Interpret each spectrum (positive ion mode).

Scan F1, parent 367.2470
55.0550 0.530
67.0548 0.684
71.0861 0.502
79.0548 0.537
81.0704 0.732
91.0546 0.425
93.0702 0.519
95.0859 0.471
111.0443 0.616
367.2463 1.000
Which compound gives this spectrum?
Tentative formulas, best first: C21H35O5+ 0.70. Assuming C21H35O5+: assigned ions: 111.0443 C6H7O2+, 95.0859 C7H11+, 93.0702 C7H9+, 91.0546 C7H7+, 81.0704 C6H9+, 79.0548 C6H7+, 71.0861 C5H11+, 67.0548 C5H7+, 55.0550 C4H7+. Observed at 3.3 min.

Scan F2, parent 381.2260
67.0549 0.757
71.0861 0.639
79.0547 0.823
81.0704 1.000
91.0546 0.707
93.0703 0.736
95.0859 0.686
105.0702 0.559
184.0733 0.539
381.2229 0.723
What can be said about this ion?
Fragments with one fitting formula: 105.0702 C8H9+, 95.0859 C7H11+, 93.0703 C7H9+, 91.0546 C7H7+, 81.0704 C6H9+, 79.0547 C6H7+, 71.0861 C5H11+, 67.0549 C5H7+. Observed at 3.3 min.

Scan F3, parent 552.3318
60.0815 0.131 "C3H10N+"
71.0735 0.043
86.0969 0.445 "C5H12N+"
98.9846 0.044 "H4O4P+"
104.1073 0.550 "C5H14NO+"
124.9999 0.258 "C2H6O4P+"
184.0733 1.000 "C5H15NO4P+"
185.0770 0.051
534.3199 0.079 "C26H49NO8P+ loss of H2O"
552.3299 0.089 "C26H51NO9P+ precursor"
Annotation?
Tentatively the lipid LPC 18:2;O2 (C26H50NO9P, [M+H]+). (p = 0.90). Observed at 2.5 min.

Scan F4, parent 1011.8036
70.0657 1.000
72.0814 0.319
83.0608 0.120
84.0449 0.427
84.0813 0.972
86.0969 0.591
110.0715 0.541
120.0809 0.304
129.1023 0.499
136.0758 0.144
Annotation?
Fragments with one fitting formula: 120.0809 C8H10N+, 110.0715 C5H8N3+, 86.0969 C5H12N+, 84.0813 C5H10N+, 84.0449 C4H6NO+, 83.0608 C4H7N2+, 72.0814 C4H10N+, 70.0657 C4H8N+. Observed at 6.1 min.

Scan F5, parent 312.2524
55.0550 0.583 "C4H7+"
67.0548 0.949 "C5H7+"
69.0705 0.511 "C5H9+"
71.0861 0.545 "C5H11+"
81.0704 1.000 "C6H9+"
91.0546 0.812 "C7H7+"
95.0859 0.792 "C7H11+"
279.2307 0.582
293.2107 0.878
312.2528 0.462 "C18H34NO3+ precursor"
What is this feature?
C18H34NO3+; most likely C18H30O3 as [M+NH4]+. No structure assigned. (p = 0.72). Observed at 2.9 min.

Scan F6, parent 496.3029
62.0607 0.378 "C2H8NO+"
67.0548 0.445 "C5H7+"
69.0705 0.322 "C5H9+"
81.0704 0.553 "C6H9+"
95.0859 0.477 "C7H11+"
98.9845 0.372 "H4O4P+"
104.1073 0.597 "C5H14NO+"
184.0733 0.508 "C5H15NO4P+"
355.2836 1.000
435.2497 0.350
What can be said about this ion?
The ion is C23H47NO8P+. Likely class: Glycerophospholipids. (p = 0.94). Observed at 2.7 min.

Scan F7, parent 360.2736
55.0549 0.534 "C4H7+"
67.0548 1.000 "C5H7+"
79.0548 0.580 "C6H7+"
81.0704 0.806 "C6H9+"
91.0547 0.548 "C7H7+"
93.0703 0.640 "C7H9+"
95.0858 0.486 "C7H11+"
109.1014 0.736 "C8H13+"
155.1066 0.483 "C9H15O2+"
187.1327 0.596 "C10H19O3+ loss of C9H19NO2"
Best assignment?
Best ion formula, uncertain: C19H38NO5+. This scan alone may not settle the call. (p = 0.85). Observed at 2.7 min.

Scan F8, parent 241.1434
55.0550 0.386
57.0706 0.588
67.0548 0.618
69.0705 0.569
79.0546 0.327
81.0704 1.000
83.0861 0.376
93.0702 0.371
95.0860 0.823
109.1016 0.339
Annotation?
Mass differences fit C5H8O4 to 109.1016, C6H10O4 to 95.0860. Fragments with one fitting formula: 109.1016 C8H13+, 95.0860 C7H11+, 93.0702 C7H9+, 83.0861 C6H11+, 81.0704 C6H9+, 79.0546 C6H7+, 69.0705 C5H9+, 67.0548 C5H7+, 57.0706 C4H9+, 55.0550 C4H7+. Observed at 5.8 min.

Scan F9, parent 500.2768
62.0607 0.635 "C2H8NO+"
67.0548 0.524 "C5H7+"
79.0547 0.414 "C6H7+"
81.0703 0.403 "C6H9+"
91.0546 0.666 "C7H7+"
93.0703 0.427 "C7H9+"
117.0700 0.463 "C9H9+"
131.0856 0.507 "C10H11+"
285.2207 0.474
359.2573 1.000
What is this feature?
The ion is C25H43NO7P+. Likely class: Glycerophospholipids. (p = 1.00). Observed at 2.6 min.

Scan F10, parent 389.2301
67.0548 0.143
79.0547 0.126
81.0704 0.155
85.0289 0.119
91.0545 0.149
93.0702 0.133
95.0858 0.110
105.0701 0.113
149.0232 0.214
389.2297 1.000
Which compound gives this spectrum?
Fragments with one fitting formula: 105.0701 C8H9+, 95.0858 C7H11+, 93.0702 C7H9+, 91.0545 C7H7+, 85.0289 C4H5O2+, 81.0704 C6H9+, 79.0547 C6H7+, 67.0548 C5H7+. Observed at 3.3 min.

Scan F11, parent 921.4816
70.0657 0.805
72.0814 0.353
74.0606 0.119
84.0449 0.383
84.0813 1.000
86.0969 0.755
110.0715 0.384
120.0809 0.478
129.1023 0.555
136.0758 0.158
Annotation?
Fragments with one fitting formula: 120.0809 C8H10N+, 110.0715 C5H8N3+, 86.0969 C5H12N+, 84.0813 C5H10N+, 84.0449 C4H6NO+, 74.0606 C3H8NO+, 72.0814 C4H10N+, 70.0657 C4H8N+. Observed at 5.9 min.

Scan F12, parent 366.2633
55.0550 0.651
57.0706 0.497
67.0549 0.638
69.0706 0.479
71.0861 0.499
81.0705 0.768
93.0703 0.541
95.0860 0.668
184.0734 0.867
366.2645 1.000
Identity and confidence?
Fragments with one fitting formula: 95.0860 C7H11+, 93.0703 C7H9+, 81.0705 C6H9+, 71.0861 C5H11+, 69.0706 C5H9+, 67.0549 C5H7+, 57.0706 C4H9+, 55.0550 C4H7+. Observed at 3.4 min.

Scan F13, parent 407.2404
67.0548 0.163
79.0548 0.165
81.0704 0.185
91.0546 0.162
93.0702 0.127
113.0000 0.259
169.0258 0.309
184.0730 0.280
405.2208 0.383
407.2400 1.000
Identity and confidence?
Fragments with one fitting formula: 93.0702 C7H9+, 91.0546 C7H7+, 81.0704 C6H9+, 79.0548 C6H7+, 67.0548 C5H7+. Observed at 3.3 min.

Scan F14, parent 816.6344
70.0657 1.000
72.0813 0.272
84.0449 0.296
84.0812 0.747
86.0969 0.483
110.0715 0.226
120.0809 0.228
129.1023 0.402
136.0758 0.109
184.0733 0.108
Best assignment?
Fragments with one fitting formula: 120.0809 C8H10N+, 110.0715 C5H8N3+, 86.0969 C5H12N+, 84.0812 C5H10N+, 84.0449 C4H6NO+, 72.0813 C4H10N+, 70.0657 C4H8N+. Observed at 6.1 min.

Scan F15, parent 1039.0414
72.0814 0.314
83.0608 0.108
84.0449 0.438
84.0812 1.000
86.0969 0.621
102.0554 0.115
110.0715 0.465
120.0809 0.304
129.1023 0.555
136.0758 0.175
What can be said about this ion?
Fragments with one fitting formula: 120.0809 C8H10N+, 110.0715 C5H8N3+, 102.0554 C4H8NO2+, 86.0969 C5H12N+, 84.0812 C5H10N+, 84.0449 C4H6NO+, 83.0608 C4H7N2+, 72.0814 C4H10N+. Observed at 6.1 min.

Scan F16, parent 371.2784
55.0550 0.437 "C4H7+"
67.0549 0.810 "C5H7+"
69.0705 0.626 "C5H9+"
79.0548 0.542 "C6H7+"
81.0704 1.000 "C6H9+"
91.0546 0.401 "C7H7+"
93.0703 0.524 "C7H9+"
95.0859 0.744 "C7H11+"
109.1013 0.399 "C8H13+"
353.2679 0.487
Best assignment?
The ion is C21H39O5+. (p = 0.99). Observed at 2.9 min.

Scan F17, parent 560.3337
60.0815 0.120 "C3H10N+"
71.0735 0.057
86.0968 0.469 "C5H12N+"
98.9846 0.045 "H4O4P+"
104.1073 0.702 "C5H14NO+"
124.9999 0.271 "C2H6O4P+"
184.0732 1.000 "C5H15NO4P+"
185.0767 0.047
542.3256 0.106 "C28H49NO7P+ loss of H2O"
560.3369 0.056 "C28H51NO8P+ precursor"
Identity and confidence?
C28H51NO8P+; most likely C28H50NO8P as [M+H]+. No structure assigned. Likely class: Glycerophospholipids. (p = 0.99). Observed at 3.3 min.

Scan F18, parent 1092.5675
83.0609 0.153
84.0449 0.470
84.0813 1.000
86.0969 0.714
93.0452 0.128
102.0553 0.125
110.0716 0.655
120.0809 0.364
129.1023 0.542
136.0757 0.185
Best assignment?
Fragments with one fitting formula: 120.0809 C8H10N+, 110.0716 C5H8N3+, 102.0553 C4H8NO2+, 93.0452 C5H5N2+, 86.0969 C5H12N+, 84.0813 C5H10N+, 84.0449 C4H6NO+, 83.0609 C4H7N2+. Observed at 6.1 min.

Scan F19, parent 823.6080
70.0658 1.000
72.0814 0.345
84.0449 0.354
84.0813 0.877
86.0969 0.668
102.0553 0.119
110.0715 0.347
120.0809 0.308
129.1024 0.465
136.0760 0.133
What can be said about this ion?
Fragments with one fitting formula: 136.0760 C8H10NO+, 120.0809 C8H10N+, 110.0715 C5H8N3+, 102.0553 C4H8NO2+, 86.0969 C5H12N+, 84.0813 C5H10N+, 84.0449 C4H6NO+, 72.0814 C4H10N+, 70.0658 C4H8N+. Observed at 6.0 min.

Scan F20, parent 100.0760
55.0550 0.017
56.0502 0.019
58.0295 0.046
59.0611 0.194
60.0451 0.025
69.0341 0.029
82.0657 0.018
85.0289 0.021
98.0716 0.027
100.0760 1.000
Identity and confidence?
The ion is C5H10NO+. Observed at 3.4 min.

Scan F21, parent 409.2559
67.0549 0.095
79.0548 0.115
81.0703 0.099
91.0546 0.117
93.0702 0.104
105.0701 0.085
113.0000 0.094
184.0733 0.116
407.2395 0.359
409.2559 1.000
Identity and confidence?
Fragments with one fitting formula: 105.0701 C8H9+, 93.0702 C7H9+, 91.0546 C7H7+, 81.0703 C6H9+, 79.0548 C6H7+, 67.0549 C5H7+. Observed at 3.3 min.

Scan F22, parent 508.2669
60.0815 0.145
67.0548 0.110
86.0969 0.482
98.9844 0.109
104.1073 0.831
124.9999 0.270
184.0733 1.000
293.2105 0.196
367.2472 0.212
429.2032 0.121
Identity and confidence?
Tentative formulas, best first: C28H39NNaO6+ 0.09. Fragments with one fitting formula: 104.1073 C5H14NO+, 86.0969 C5H12N+, 67.0548 C5H7+, 60.0815 C3H10N+. Observed at 2.6 min.

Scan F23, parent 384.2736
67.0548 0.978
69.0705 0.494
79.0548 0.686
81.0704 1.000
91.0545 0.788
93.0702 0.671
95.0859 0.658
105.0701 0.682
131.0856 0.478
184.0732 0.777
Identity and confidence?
Tentative formulas, best first: C21H38NO5+ 0.87. Assuming C21H38NO5+: fragments: 131.0856 C10H11+, 105.0701 C8H9+, 95.0859 C7H11+, 93.0702 C7H9+, 91.0545 C7H7+, 81.0704 C6H9+, 79.0548 C6H7+, 69.0705 C5H9+, 67.0548 C5H7+. Observed at 3.3 min.

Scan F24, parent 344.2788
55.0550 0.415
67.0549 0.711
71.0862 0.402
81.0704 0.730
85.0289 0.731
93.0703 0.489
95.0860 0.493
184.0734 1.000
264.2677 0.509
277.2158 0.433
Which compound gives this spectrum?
Fragments with one fitting formula: 95.0860 C7H11+, 93.0703 C7H9+, 85.0289 C4H5O2+, 81.0704 C6H9+, 71.0862 C5H11+, 67.0549 C5H7+, 55.0550 C4H7+. Observed at 3.4 min.

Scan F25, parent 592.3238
60.0814 0.125 "C3H10N+"
67.0548 0.037
71.0735 0.056
86.0968 0.485 "C5H12N+"
98.9844 0.049 "H4O4P+"
104.1073 0.590 "C5H14NO+"
124.9999 0.264 "C2H6O4P+"
184.0732 1.000 "C5H15NO4P+"
185.0769 0.045
592.3226 0.065 "C28H51NO10P+ precursor"
Identity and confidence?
[M+H]+ of C28H50NO10P; a weak lead is 2-(prostaglandin H2)-glycero-3-phosphocholine, CCCCCC(O)C=CC1C2CC(OO2)C1CC=CCCCC(=O)OC(CO)COP(=O)([O-])OCC[N+](C)(C)C or something close to it. Likely class: Fatty Acyls. (p = 0.52). Observed at 3.3 min.
Possible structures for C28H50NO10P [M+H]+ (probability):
  17% 2-(prostaglandin H2)-glycero-3-phosphocholine, CCCCCC(O)C=CC1C2CC(OO2)C1CC=CCCCC(=O)OC(CO)COP(=O)([O-])OCC[N+](C)(C)C
  12% 2-(prostaglandin E2)-glycero-3-phosphocholine, CCCCCC(O)C=CC1C(O)CC(=O)C1CC=CCCCC(=O)OC(CO)COP(=O)([O-])OCC[N+](C)(C)C
  71% none of these

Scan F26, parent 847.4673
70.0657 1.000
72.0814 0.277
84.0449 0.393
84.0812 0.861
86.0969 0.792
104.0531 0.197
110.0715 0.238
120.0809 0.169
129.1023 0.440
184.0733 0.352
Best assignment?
Fragments with one fitting formula: 120.0809 C8H10N+, 110.0715 C5H8N3+, 86.0969 C5H12N+, 84.0812 C5H10N+, 84.0449 C4H6NO+, 72.0814 C4H10N+, 70.0657 C4H8N+. Observed at 5.8 min.

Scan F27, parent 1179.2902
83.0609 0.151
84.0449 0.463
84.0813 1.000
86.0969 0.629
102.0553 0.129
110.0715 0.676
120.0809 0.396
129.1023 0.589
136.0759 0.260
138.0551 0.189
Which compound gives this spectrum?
Fragments with one fitting formula: 120.0809 C8H10N+, 110.0715 C5H8N3+, 102.0553 C4H8NO2+, 86.0969 C5H12N+, 84.0813 C5H10N+, 84.0449 C4H6NO+, 83.0609 C4H7N2+. Observed at 6.0 min.

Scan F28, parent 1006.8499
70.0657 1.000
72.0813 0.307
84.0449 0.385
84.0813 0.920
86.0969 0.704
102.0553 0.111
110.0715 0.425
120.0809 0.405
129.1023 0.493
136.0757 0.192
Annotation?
Fragments with one fitting formula: 120.0809 C8H10N+, 110.0715 C5H8N3+, 102.0553 C4H8NO2+, 86.0969 C5H12N+, 84.0813 C5H10N+, 84.0449 C4H6NO+, 72.0813 C4H10N+, 70.0657 C4H8N+. Observed at 5.9 min.

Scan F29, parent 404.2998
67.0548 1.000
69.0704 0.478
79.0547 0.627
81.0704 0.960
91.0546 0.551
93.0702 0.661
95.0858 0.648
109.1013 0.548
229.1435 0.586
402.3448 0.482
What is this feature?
Tentative formulas, best first: C21H42NO6+ 0.74. Assuming C21H42NO6+: peaks explained: 229.1435 C12H21O4+, 109.1013 C8H13+, 95.0858 C7H11+, 93.0702 C7H9+, 91.0546 C7H7+, 81.0704 C6H9+, 79.0547 C6H7+, 69.0704 C5H9+, 67.0548 C5H7+. Observed at 3.3 min.

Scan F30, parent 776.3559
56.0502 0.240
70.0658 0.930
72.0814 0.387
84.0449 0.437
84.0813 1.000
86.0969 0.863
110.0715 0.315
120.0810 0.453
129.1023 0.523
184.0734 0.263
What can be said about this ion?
Fragments with one fitting formula: 120.0810 C8H10N+, 110.0715 C5H8N3+, 86.0969 C5H12N+, 84.0813 C5H10N+, 84.0449 C4H6NO+, 72.0814 C4H10N+, 70.0658 C4H8N+, 56.0502 C3H6N+. Observed at 5.9 min.

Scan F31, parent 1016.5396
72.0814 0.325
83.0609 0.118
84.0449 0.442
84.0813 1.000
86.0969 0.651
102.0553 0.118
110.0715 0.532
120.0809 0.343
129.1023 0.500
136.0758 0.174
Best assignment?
Fragments with one fitting formula: 120.0809 C8H10N+, 110.0715 C5H8N3+, 102.0553 C4H8NO2+, 86.0969 C5H12N+, 84.0813 C5H10N+, 84.0449 C4H6NO+, 83.0609 C4H7N2+, 72.0814 C4H10N+. Observed at 6.0 min.

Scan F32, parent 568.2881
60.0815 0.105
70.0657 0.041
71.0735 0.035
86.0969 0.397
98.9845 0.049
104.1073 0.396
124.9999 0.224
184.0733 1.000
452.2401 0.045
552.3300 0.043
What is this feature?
Tentative formulas, best first: C25H47NO11P+ 0.22. Fragments with one fitting formula: 104.1073 C5H14NO+, 86.0969 C5H12N+, 60.0815 C3H10N+. Observed at 2.4 min.

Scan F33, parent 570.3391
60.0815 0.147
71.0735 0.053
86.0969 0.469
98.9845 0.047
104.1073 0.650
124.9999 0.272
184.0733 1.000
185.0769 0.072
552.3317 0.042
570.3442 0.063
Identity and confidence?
Tentative formulas, best first: C26H53NO10P+ 0.76; C31H49NNaO7+ 0.21. The first would be C26H52NO10P as [M+H]+. Assuming C26H53NO10P+: fragment formulas: 552.3317 C26H51NO9P+, 184.0733 C5H15NO4P+, 124.9999 C2H6O4P+, 104.1073 C5H14NO+, 98.9845 H4O4P+, 86.0969 C5H12N+, 60.0815 C3H10N+. Observed at 3.3 min.

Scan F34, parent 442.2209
60.0815 0.112 "C3H10N+"
70.0657 0.200 "C4H8N+"
72.0814 0.101 "C4H10N+"
79.0547 0.094 "C6H7+"
84.0812 0.132 "C5H10N+"
86.0969 0.558 "C5H12N+"
104.1073 0.693 "C5H14NO+"
124.9998 0.216 "C2H6O4P+"
184.0733 1.000 "C5H15NO4P+"
442.2203 0.096 "C18H37NO9P+ precursor"
Identity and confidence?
C18H37NO9P+; most likely C18H36NO9P as [M+H]+. No structure assigned. Likely class: Glycerophospholipids. (p = 0.82). Observed at 2.3 min.

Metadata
Organism: Mus musculus
Instrument: Q Exactive
Material: heart slices
Latitude and longitude as deposited: 35.19 N, 97.44 W
Treatment: vehicle
Method: C8 column, positive mode, Q Exactive
Extract: methanol-water (1:1)
Title: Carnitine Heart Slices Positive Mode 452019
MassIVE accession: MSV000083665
